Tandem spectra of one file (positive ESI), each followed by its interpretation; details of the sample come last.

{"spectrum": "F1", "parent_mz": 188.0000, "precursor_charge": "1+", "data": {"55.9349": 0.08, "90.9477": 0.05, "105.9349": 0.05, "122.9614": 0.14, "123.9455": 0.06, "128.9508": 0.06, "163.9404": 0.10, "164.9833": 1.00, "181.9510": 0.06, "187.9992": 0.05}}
Likely inorganic or metal-containing ion. (p = 0.80). Observed at 523 s.

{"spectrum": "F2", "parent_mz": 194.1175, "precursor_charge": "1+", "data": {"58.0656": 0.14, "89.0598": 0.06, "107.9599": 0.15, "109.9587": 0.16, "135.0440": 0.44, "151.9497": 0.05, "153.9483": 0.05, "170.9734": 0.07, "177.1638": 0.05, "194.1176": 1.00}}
C11H16NO2+; most likely C11H15NO2 as [M+H]+. No structure assigned. (p = 0.89). Observed at 524 s.
Annotated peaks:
58.0656 C3H8N+ (loss of C8H8O2)
135.0440 C8H7O2+ (loss of C3H9N)
194.1176 precursor

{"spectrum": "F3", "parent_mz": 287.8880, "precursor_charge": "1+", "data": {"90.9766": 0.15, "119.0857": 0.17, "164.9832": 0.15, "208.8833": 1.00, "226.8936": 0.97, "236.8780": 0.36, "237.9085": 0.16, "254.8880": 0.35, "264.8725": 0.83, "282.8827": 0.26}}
Likely inorganic or metal-containing ion. (p = 0.80). Observed at 527 s.

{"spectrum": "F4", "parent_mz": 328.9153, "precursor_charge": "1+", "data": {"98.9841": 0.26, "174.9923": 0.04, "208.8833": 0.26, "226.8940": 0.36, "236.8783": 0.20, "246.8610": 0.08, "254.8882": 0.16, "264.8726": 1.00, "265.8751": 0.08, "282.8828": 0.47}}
Likely inorganic or metal-containing ion. (p = 0.80). Observed at 528 s.

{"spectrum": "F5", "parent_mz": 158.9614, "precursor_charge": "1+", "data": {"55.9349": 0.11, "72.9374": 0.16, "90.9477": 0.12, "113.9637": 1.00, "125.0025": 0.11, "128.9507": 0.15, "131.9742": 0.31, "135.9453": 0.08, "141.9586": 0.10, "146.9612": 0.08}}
Likely inorganic or metal-containing ion. (p = 0.80). Observed at 529 s.

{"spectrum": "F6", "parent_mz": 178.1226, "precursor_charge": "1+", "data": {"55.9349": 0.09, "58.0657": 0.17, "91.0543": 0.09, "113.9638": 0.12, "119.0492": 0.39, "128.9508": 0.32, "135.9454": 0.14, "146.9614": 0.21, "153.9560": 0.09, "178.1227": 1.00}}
Composition C11H16NO+; not identified further. This scan alone may not settle the call. Observed at 530 s.

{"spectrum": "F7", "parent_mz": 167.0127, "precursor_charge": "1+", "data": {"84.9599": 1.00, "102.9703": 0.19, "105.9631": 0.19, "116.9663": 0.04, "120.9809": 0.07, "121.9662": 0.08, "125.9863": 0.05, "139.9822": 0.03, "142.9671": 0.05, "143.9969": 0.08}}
Likely inorganic or metal-containing ion. (p = 0.80). Observed at 531 s.

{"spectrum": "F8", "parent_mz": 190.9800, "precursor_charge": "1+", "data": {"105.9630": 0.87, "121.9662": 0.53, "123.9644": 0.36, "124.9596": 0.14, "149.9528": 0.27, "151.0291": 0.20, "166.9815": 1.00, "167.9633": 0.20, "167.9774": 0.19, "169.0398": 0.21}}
Likely inorganic or metal-containing ion. (p = 0.80). Observed at 531 s.

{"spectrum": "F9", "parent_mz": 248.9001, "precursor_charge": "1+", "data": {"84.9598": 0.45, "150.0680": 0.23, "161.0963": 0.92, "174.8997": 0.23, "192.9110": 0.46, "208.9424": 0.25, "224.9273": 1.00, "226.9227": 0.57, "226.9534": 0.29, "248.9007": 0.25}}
Likely inorganic or metal-containing ion. (p = 0.80). Observed at 532 s.

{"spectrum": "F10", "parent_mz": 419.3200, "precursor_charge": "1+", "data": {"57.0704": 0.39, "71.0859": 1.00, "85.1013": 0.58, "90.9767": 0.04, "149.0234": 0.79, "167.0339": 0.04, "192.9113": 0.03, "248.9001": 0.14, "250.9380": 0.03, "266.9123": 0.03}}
Tentative formulas, best first: C23H47O4S+ (score 0.17, explains 63%). Small ions: 85.1013 C6H13+, 71.0859 C5H11+, 57.0704 C4H9+. Observed at 533 s.

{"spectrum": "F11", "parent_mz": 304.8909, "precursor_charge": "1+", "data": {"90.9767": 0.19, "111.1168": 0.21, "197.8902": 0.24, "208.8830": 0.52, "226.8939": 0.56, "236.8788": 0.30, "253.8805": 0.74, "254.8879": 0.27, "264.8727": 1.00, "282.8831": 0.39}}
Likely inorganic or metal-containing ion. (p = 0.80). Observed at 534 s.

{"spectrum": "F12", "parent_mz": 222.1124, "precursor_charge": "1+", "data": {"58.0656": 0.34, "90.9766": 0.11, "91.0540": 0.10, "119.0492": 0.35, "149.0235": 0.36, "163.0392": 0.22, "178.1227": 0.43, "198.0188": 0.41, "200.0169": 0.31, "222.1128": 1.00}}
C12H16NO3+; most likely C12H15NO3 as [M+H]+. No structure assigned. (p = 0.81). Observed at 535 s.
Annotated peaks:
58.0656 C3H8N+ (loss of C9H8O3)
91.0540 C7H7+ (loss of C5H9NO3)
119.0492 C8H7O+ (loss of C4H9NO2)
149.0235 C8H5O3+ (loss of C4H11N)
163.0392 C9H7O3+ (loss of C3H9N)
178.1227 C11H16NO+ (loss of CO2)
222.1128 precursor

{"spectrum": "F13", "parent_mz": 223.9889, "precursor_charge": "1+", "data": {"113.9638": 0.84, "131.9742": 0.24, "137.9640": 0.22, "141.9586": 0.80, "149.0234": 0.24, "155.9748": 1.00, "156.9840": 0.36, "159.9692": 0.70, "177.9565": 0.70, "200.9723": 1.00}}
Likely inorganic or metal-containing ion. (p = 0.80). Observed at 536 s.

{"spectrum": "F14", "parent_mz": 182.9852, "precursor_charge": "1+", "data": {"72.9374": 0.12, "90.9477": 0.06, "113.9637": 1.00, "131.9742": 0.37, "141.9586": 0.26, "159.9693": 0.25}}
Likely inorganic or metal-containing ion. (p = 0.80). Observed at 536 s.

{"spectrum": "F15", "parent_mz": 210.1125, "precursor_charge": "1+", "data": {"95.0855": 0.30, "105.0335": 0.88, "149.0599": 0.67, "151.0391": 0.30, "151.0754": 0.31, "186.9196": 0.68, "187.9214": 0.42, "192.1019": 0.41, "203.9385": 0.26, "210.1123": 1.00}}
C11H16NO3+; most likely C11H15NO3 as [M+H]+. No structure assigned. (p = 0.82). Observed at 537 s.
Annotated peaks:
95.0855 C7H11+ (loss of C4H5NO3)
105.0335 C7H5O+ (loss of C4H11NO2)
149.0599 C9H9O2+ (loss of C2H7NO)
151.0391 C8H7O3+ (loss of C3H9N)
151.0754 C9H11O2+ (loss of C2H5NO)
192.1019 C11H14NO2+ (loss of H2O)
210.1123 precursor

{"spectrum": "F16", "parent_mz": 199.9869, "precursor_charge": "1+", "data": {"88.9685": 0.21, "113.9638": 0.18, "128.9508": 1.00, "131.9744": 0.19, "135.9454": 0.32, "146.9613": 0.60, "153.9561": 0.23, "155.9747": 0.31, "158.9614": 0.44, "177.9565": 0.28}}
Likely inorganic or metal-containing ion. (p = 0.80). Observed at 540 s.

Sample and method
Organism or sample type: Rattus norvegicus
Acquired on: Q Exactive
Sample: material: feces
Title: ONR RatStudy
MassIVE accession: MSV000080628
